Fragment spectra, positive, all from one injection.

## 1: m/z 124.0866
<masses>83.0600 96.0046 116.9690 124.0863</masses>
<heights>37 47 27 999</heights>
Best ion formula, uncertain: C6H10N3+. It comes off at 7.8 min.

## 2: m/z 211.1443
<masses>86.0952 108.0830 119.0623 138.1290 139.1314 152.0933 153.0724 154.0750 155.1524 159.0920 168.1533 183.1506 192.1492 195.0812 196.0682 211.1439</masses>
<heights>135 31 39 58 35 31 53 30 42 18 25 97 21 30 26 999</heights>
Likely formula C11H18N2O2 ([M+H]+, ion C11H19N2O2+). It comes off at 9.1 min.

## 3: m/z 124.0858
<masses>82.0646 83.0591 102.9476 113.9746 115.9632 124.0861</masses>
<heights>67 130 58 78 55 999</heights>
Composition C6H10N3+; not identified further. A better scan would help confirm this. It comes off at 6.7 min.
Annotated peaks: 124.0861 precursor; 83.0591 C4H7N2+ loss of C2H3N; 82.0646 C5H8N+ loss of CH2N2

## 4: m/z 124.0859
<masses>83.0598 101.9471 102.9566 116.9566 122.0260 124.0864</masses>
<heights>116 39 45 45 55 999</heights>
Best ion formula, uncertain: C6H10N3+. A better scan would help confirm this. It comes off at 7.2 min.

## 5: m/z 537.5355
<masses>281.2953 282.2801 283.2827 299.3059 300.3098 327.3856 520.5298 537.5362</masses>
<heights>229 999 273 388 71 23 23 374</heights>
Tentatively N-[2-(hexadecanoylamino)ethyl]hexadecanamide, CCCCCCCCCCCCCCCC(=O)NCCNC(=O)CCCCCCCCCCCCCCC or a related isomer (C34H68N2O2, [M+H]+). Likely class: Fatty Acyls. It comes off at 7.5 min.
Possible structures for C34H68N2O2 [M+H]+ (probability): 67% N-[2-(hexadecanoylamino)ethyl]hexadecanamide, CCCCCCCCCCCCCCCC(=O)NCCNC(=O)CCCCCCCCCCCCCCC; 33% not listed
Annotated peaks: 537.5362 precursor; 299.3059 C18H39N2O+; 282.2801 C18H36NO+; 281.2953 C18H37N2+

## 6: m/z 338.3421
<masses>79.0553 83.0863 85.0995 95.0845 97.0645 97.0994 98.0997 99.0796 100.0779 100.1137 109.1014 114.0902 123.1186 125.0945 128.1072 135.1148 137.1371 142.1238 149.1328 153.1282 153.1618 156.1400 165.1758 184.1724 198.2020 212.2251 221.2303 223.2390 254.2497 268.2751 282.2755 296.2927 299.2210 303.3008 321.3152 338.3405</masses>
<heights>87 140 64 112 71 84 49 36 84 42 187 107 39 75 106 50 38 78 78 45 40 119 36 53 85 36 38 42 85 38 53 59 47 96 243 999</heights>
Tentatively the lipid FA 22:1 amide (C22H43NO, [M+H]+). It comes off at 7.8 min.

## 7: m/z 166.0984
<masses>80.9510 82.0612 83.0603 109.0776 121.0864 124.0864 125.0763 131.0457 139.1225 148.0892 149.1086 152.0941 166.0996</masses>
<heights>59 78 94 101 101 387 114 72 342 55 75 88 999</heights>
Low-mass fragments fit 83.0603 C4H7N2+. No confident formula. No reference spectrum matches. It comes off at 9.1 min.

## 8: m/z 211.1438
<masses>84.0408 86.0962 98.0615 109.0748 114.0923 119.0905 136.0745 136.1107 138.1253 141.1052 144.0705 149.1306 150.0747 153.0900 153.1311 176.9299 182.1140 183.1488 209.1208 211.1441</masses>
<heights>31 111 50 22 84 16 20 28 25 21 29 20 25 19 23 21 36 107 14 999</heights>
Tentatively Cyclo(proline-leucine), CC(C)CC1NC(=O)C2CCCN2C1=O or a related isomer (C11H18N2O2, [M+H]+). It comes off at 8.6 min.

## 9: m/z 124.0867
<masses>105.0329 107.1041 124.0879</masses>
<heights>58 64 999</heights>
Composition C6H10N3+; not identified further. A better scan would help confirm this. It comes off at 6.2 min.

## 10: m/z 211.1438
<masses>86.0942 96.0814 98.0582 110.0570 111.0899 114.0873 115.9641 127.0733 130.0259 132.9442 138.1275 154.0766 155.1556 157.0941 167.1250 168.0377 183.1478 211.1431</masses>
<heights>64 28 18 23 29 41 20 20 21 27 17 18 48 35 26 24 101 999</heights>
Tentatively Cyclo(proline-leucine), CC(C)CC1NC(=O)C2CCCN2C1=O or a related isomer (C11H18N2O2, [M+H]+). It comes off at 6.6 min.

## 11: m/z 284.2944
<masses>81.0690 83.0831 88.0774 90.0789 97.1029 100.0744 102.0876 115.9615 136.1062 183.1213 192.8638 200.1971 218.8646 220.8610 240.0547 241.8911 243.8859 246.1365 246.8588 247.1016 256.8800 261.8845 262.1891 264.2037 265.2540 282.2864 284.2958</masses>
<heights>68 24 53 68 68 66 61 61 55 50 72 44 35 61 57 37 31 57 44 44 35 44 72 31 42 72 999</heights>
Best ion formula, uncertain: C18H38NO+. It comes off at 7.0 min.

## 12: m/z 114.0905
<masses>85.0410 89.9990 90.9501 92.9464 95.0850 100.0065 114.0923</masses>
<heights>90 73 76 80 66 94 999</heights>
Best ion formula, uncertain: C6H12NO+. A better scan would help confirm this. It comes off at 8.9 min.

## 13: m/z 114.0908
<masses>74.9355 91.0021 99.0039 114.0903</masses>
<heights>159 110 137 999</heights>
Composition C6H12NO+; not identified further. A better scan would help confirm this. It comes off at 8.4 min.

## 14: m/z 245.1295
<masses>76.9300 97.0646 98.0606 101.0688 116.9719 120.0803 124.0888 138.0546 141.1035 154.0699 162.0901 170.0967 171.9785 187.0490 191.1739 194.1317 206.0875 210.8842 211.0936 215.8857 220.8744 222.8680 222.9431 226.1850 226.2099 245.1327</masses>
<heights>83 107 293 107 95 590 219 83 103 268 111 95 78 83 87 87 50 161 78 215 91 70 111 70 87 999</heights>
Precursor loses C2H5NO2 to 170.0967. Low-mass fragments fit 170.0967 C12H12N+, 120.0803 C8H10N+, 98.0606 C5H8NO+. Often a marker: 120.0803 (phenylalanine immonium); isomers are possible. No confident formula. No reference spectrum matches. It comes off at 7.2 min.

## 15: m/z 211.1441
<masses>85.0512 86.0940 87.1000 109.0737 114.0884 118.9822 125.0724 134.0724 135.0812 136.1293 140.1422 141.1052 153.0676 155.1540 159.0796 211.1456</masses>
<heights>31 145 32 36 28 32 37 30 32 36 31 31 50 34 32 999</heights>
Low-mass fragments fit 155.1540 C9H19N2+, 140.1422 C9H18N+, 135.0812 C9H11O+. No confident formula. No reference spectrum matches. It comes off at 6.9 min.

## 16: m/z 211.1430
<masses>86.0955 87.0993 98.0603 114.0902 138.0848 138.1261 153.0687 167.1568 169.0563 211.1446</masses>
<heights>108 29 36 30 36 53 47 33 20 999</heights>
Tentatively Cyclo(proline-leucine), CC(C)CC1NC(=O)C2CCCN2C1=O or a related isomer (C11H18N2O2, [M+H]+). Likely class: Carboxylic acids and derivatives. It comes off at 8.0 min.
Possible structures for C11H18N2O2 [M+H]+ (probability): 56% Cyclo(proline-leucine), CC(C)CC1NC(=O)C2CCCN2C1=O; 7% CCCCC1NC(=O)C2CCCN2C1=O; 37% not listed
Annotated peaks: 211.1446 precursor; 138.1261 C9H16N+ loss of C2H3NO2; 114.0902 C6H12NO+ loss of C5H7NO; 98.0603 C5H8NO+; 86.0955 C5H12N+

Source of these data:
Acquired on: maXis
Run type: blank
Method: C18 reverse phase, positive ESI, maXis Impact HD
Data set: HMP cultures full set
